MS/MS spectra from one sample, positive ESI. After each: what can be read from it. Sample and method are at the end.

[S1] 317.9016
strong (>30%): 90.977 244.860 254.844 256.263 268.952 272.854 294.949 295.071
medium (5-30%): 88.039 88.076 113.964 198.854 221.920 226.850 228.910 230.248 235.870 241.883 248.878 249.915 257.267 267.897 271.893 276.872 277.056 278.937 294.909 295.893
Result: Small ions: 88.076 C4H10NO+, 88.039 C3H6NO2+. Retention 463 s.

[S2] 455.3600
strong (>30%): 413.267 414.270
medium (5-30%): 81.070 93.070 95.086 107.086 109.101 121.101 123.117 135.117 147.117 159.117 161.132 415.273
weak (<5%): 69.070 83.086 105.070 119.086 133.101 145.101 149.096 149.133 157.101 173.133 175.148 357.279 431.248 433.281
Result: Small ions: 161.132 C12H17+, 159.117 C12H15+, 147.117 C11H15+, 135.117 C10H15+, 123.117 C9H15+, 109.101 C8H13+, 107.086 C8H11+, 95.086 C7H11+, 93.070 C7H9+, 81.070 C6H9+. Retention 267 s.

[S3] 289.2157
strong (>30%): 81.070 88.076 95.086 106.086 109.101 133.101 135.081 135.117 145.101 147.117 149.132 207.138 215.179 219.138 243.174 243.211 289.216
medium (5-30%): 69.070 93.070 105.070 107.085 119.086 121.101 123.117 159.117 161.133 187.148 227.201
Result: The ion is C19H29O2+. (p = 1.00). Retention 291 s.
Peaks:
- m/z 69.070 C5H9+
- m/z 81.070 C6H9+
- m/z 93.070 C7H9+
- m/z 95.086 C7H11+
- m/z 105.070 C8H9+
- m/z 107.085 C8H11+
- m/z 109.101 C8H13+
- m/z 119.086 C9H11+
- m/z 123.117 C9H15+
- m/z 133.101 C10H13+
- m/z 135.081 C9H11O+
- m/z 135.117 C10H15+
- m/z 145.101 C11H13+
- m/z 147.117 C11H15+
- m/z 149.132 C11H17+
- m/z 159.117 C12H15+
- m/z 161.133 C12H17+
- m/z 187.148 C14H19+
- m/z 207.138 C13H19O2+
- m/z 215.179 C16H23+
- m/z 219.138 C14H19O2+
- m/z 243.174 C17H23O+
- m/z 243.211 C18H27+
- m/z 289.216 C19H29O2+ precursor

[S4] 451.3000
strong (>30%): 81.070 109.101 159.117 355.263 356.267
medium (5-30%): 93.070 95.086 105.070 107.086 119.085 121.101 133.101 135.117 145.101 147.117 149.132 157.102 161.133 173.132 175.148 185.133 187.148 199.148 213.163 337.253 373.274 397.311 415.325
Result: Mass differences fit HCl to 415.325. Small ions: 173.132 C13H17+, 161.133 C12H17+, 159.117 C12H15+, 157.102 C12H13+, 149.132 C11H17+, 147.117 C11H15+, 145.101 C11H13+, 135.117 C10H15+, 133.101 C10H13+, 119.085 C9H11+, 109.101 C8H13+, 107.086 C8H11+, 105.070 C8H9+, 95.086 C7H11+, 93.070 C7H9+, 81.070 C6H9+. Retention 259 s.

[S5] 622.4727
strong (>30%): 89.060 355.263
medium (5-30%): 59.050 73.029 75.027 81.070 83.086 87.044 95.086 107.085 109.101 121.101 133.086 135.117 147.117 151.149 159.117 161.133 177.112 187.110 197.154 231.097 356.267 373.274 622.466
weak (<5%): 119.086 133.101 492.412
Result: Small ions: 161.133 C12H17+, 159.117 C12H15+, 151.149 C11H19+, 147.117 C11H15+, 135.117 C10H15+, 109.101 C8H13+, 107.085 C8H11+, 95.086 C7H11+, 89.060 C4H9O2+, 87.044 C4H7O2+, 83.086 C6H11+, 81.070 C6H9+, 73.029 C3H5O2+, 59.050 C3H7O+. Often a marker: 89.060 (polyethylene glycol unit); isomers are possible. Retention 327 s.

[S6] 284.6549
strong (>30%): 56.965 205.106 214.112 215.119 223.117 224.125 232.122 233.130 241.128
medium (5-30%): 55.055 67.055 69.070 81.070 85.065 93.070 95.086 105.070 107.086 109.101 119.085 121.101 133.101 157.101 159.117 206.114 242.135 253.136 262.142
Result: Small ions: 81.070 C6H9+, 69.070 C5H9+, 67.055 C5H7+, 55.055 C4H7+. Retention 250 s.

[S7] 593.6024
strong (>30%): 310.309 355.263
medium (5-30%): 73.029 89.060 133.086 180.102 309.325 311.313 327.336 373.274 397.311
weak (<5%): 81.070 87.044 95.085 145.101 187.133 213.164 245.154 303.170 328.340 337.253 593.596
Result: [M+H]+ of C38H76N2O2; probably CCCCCCCCCCCCCCCCCC(=O)NCCNC(=O)CCCCCCCCCCCCCCCCC or a near isomer. Likely class: Fatty Acyls. (p = 0.71). Retention 342 s.
Peaks:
- m/z 73.029 C3H5O2+
- m/z 309.325 C20H41N2+
- m/z 310.309 C20H40NO+
- m/z 327.336 C20H43N2O+
- m/z 593.596 C38H77N2O2+ precursor
Possible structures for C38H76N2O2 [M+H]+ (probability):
- CCCCCCCCCCCCCCCCCC(=O)NCCNC(=O)CCCCCCCCCCCCCCCCC 0.71
- other 0.29

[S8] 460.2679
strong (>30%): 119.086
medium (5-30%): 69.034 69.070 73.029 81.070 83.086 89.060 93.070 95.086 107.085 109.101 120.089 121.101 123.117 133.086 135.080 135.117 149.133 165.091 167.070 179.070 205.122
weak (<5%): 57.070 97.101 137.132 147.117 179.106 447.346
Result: Ion formula probably C27H34N5O2+. This scan alone may not settle the call. (p = 0.68). Retention 343 s.
Peaks:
- m/z 57.070 C4H9+
- m/z 69.034 C4H5O+
- m/z 69.070 C5H9+
- m/z 73.029 C3H5O2+
- m/z 81.070 C6H9+
- m/z 83.086 C6H11+
- m/z 93.070 C7H9+
- m/z 95.086 C7H11+
- m/z 97.101 C7H13+
- m/z 107.085 C8H11+
- m/z 109.101 C8H13+
- m/z 119.086 C9H11+
- m/z 123.117 C9H15+
- m/z 135.080 C9H11O+
- m/z 135.117 C10H15+
- m/z 137.132 C10H17+
- m/z 147.117 C11H15+
- m/z 149.133 C11H17+
- m/z 165.091 C10H13O2+
- m/z 167.070 C7H9N3O2+•
- m/z 179.070 C8H9N3O2+•
- m/z 179.106 C11H15O2+
- m/z 205.122 C13H17O2+

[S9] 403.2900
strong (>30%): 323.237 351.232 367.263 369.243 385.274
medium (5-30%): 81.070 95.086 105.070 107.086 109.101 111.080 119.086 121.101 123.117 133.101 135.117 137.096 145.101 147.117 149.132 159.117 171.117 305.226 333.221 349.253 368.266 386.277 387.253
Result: Small ions: 171.117 C13H15+, 159.117 C12H15+, 149.132 C11H17+, 147.117 C11H15+, 145.101 C11H13+, 135.117 C10H15+, 133.101 C10H13+, 123.117 C9H15+, 119.086 C9H11+, 109.101 C8H13+, 107.086 C8H11+, 105.070 C8H9+, 95.086 C7H11+, 81.070 C6H9+. Retention 283 s.

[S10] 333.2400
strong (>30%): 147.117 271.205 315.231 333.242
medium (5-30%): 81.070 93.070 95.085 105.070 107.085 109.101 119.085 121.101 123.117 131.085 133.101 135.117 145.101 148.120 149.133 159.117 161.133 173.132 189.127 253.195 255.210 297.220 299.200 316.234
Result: Likely formula C21H32O3 ([M+H]+, ion C21H33O3+). Likely class: Steroids and steroid derivatives. (p = 0.85). Retention 277 s.
Peaks:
- m/z 81.070 C6H9+
- m/z 93.070 C7H9+
- m/z 95.085 C7H11+
- m/z 105.070 C8H9+
- m/z 107.085 C8H11+
- m/z 109.101 C8H13+
- m/z 119.085 C9H11+
- m/z 123.117 C9H15+
- m/z 131.085 C10H11+
- m/z 133.101 C10H13+
- m/z 135.117 C10H15+
- m/z 145.101 C11H13+
- m/z 147.117 C11H15+
- m/z 149.133 C11H17+
- m/z 159.117 C12H15+
- m/z 161.133 C12H17+
- m/z 173.132 C13H17+
- m/z 189.127 C13H17O+
- m/z 253.195 C19H25+
- m/z 255.210 C19H27+
- m/z 271.205 C19H27O+
- m/z 297.220 C21H29O+
- m/z 299.200 C20H27O2+
- m/z 315.231 C21H31O2+
- m/z 333.242 C21H33O3+ precursor
Possible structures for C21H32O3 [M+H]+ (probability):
- Alfaxalone, CC(=O)C1CCC2C3CCC4CC(O)CCC4(C)C3C(=O)CC12C 0.30
- CC(=O)C1=CCC2C3CCC4CC(O)C(O)CC4(C)C3CCC12C 0.13
- 21-Hydroxypregnenolone, CC12CCC(O)CC1=CCC1C2CCC2(C)C(C(=O)CO)CCC12 0.12
- CC(=O)C1CCC2C3CC(O)=C4CC(O)CCC4(C)C3CCC12C 0.08
- other 0.37

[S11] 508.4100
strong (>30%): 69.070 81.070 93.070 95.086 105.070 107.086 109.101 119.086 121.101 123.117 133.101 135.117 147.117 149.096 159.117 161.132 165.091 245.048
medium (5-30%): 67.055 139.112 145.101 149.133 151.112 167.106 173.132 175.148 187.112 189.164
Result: Ranked ion formulas (unconfirmed): C29H54N3O4+ (score 0.33, explains 100%). Small ions: 173.132 C13H17+, 161.132 C12H17+, 159.117 C12H15+, 149.133 C11H17+, 147.117 C11H15+, 145.101 C11H13+, 135.117 C10H15+, 133.101 C10H13+, 123.117 C9H15+, 119.086 C9H11+, 109.101 C8H13+, 107.086 C8H11+, 105.070 C8H9+, 95.086 C7H11+, 93.070 C7H9+, 81.070 C6H9+, 69.070 C5H9+, 67.055 C5H7+. Retention 306 s.

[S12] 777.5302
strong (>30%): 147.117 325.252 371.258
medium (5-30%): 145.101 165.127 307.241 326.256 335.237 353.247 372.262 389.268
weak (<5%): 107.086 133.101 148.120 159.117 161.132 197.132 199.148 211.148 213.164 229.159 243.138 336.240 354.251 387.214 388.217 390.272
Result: Ion formula probably C48H73O8+. (p = 0.90). Retention 289 s.
Peaks:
- m/z 145.101 C11H13+
- m/z 147.117 C11H15+
- m/z 161.132 C12H17+
- m/z 165.127 C11H17O+
- m/z 199.148 C15H19+
- m/z 213.164 C16H21+
- m/z 307.241 C23H31+
- m/z 325.252 C23H33O+
- m/z 335.237 C24H31O+
- m/z 353.247 C24H33O2+
- m/z 371.258 C24H35O3+
- m/z 389.268 C24H37O4+

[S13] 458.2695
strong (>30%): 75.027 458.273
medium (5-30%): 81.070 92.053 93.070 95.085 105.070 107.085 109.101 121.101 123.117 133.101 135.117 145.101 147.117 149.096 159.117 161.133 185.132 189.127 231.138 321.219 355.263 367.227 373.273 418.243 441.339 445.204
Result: Small ions: 161.133 C12H17+, 159.117 C12H15+, 147.117 C11H15+, 145.101 C11H13+, 135.117 C10H15+, 133.101 C10H13+, 123.117 C9H15+, 109.101 C8H13+, 107.085 C8H11+, 105.070 C8H9+, 95.085 C7H11+, 93.070 C7H9+, 81.070 C6H9+. Retention 275 s.

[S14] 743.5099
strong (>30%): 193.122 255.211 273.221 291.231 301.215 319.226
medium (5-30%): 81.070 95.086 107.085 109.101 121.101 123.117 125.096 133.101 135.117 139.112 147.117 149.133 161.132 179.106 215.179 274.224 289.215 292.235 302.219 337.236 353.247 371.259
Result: Ranked ion formulas (unconfirmed): C44H71O9+ (score 0.27, explains 92%). Small ions: 161.132 C12H17+, 149.133 C11H17+, 147.117 C11H15+, 135.117 C10H15+, 133.101 C10H13+, 123.117 C9H15+, 109.101 C8H13+, 107.085 C8H11+, 95.086 C7H11+, 81.070 C6H9+. Retention 256 s.

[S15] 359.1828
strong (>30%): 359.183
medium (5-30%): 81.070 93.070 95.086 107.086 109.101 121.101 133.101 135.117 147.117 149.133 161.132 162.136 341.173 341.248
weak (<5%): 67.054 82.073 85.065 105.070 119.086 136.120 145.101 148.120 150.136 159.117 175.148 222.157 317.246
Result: Ion formula probably C19H28NaO5+. (p = 0.55). Retention 259 s.
Peaks:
- m/z 67.054 C5H7+
- m/z 81.070 C6H9+
- m/z 85.065 C5H9O+
- m/z 93.070 C7H9+
- m/z 95.086 C7H11+
- m/z 105.070 C8H9+
- m/z 107.086 C8H11+
- m/z 109.101 C8H13+
- m/z 119.086 C9H11+
- m/z 133.101 C10H13+
- m/z 135.117 C10H15+
- m/z 145.101 C11H13+
- m/z 147.117 C11H15+
- m/z 149.133 C11H17+
- m/z 159.117 C12H15+
- m/z 161.132 C12H17+
- m/z 175.148 C13H19+
- m/z 341.173 C19H26NaO4+
- m/z 359.183 C19H28NaO5+ precursor

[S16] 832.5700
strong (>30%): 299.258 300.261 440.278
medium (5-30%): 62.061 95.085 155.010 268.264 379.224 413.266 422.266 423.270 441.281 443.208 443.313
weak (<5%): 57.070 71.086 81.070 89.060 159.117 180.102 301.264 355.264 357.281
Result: Small ions: 95.085 C7H11+, 62.061 C2H8NO+. Retention 300 s.

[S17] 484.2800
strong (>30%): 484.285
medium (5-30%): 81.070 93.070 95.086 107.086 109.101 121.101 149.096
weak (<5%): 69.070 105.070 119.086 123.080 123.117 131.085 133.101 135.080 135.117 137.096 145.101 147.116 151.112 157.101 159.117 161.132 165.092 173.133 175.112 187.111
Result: Ranked ion formulas (unconfirmed): C25H43NO6P+ (score 0.20, explains 100%). Small ions: 173.133 C13H17+, 161.132 C12H17+, 159.117 C12H15+, 157.101 C12H13+, 151.112 C10H15O+, 147.116 C11H15+, 145.101 C11H13+, 135.117 C10H15+, 133.101 C10H13+, 131.085 C10H11+, 123.117 C9H15+, 119.086 C9H11+, 109.101 C8H13+, 107.086 C8H11+, 105.070 C8H9+, 95.086 C7H11+, 93.070 C7H9+, 81.070 C6H9+, 69.070 C5H9+. Retention 294 s.

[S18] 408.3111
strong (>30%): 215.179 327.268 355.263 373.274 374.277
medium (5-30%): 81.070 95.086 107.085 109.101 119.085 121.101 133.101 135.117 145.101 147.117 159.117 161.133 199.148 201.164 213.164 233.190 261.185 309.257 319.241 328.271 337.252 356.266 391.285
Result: [M+NH4]+ of C24H38O4; best candidate, uncertain: 12-Ketolithocholic acid, CC(CCC(=O)O)C1CCC2C3CCC4CC(O)CCC4(C)C3CC(=O)C12C. Likely class: Steroids and steroid derivatives. (p = 0.55). Retention 268 s.
Peaks:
- m/z 81.070 C6H9+
- m/z 95.086 C7H11+
- m/z 107.085 C8H11+
- m/z 109.101 C8H13+
- m/z 119.085 C9H11+
- m/z 133.101 C10H13+
- m/z 135.117 C10H15+
- m/z 145.101 C11H13+
- m/z 147.117 C11H15+
- m/z 159.117 C12H15+
- m/z 161.133 C12H17+
- m/z 199.148 C15H19+
- m/z 201.164 C15H21+
- m/z 213.164 C16H21+
- m/z 215.179 C16H23+
- m/z 233.190 C16H25O+
- m/z 261.185 C17H25O2+
- m/z 309.257 C23H33+
- m/z 319.241 C24H31+
- m/z 327.268 C23H35O+
- m/z 337.252 C24H33O+
- m/z 355.263 C24H35O2+
- m/z 373.274 C24H37O3+
- m/z 391.285 C24H39O4+
Possible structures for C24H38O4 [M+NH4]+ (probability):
- 12-Ketolithocholic acid, CC(CCC(=O)O)C1CCC2C3CCC4CC(O)CCC4(C)C3CC(=O)C12C 0.55
- 7beta-Hydroxy-12-oxo-5beta-cholan-24-oic Acid, CC(CCC(=O)O)C1CCC2C3C(O)CC4CCCCC4(C)C3CC(=O)C12C 0.07
- 3a,7k-chenodeoxy-cholic-acid, CC(CCC(=O)O)C1CCC2C3C(=O)CC4CC(O)CCC4(C)C3CCC12C 0.06
- other 0.32

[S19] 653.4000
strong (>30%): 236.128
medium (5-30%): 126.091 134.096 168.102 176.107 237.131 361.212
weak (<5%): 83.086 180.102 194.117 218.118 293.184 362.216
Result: Ranked ion formulas (unconfirmed): C34H57N2O10+ (score 0.10, explains 92%). Small ions: 134.096 C9H12N+. Retention 257 s.

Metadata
Organism: Rattus norvegicus
Acquired on: Q Exactive
Material: feces
Study: ONR RatStudy
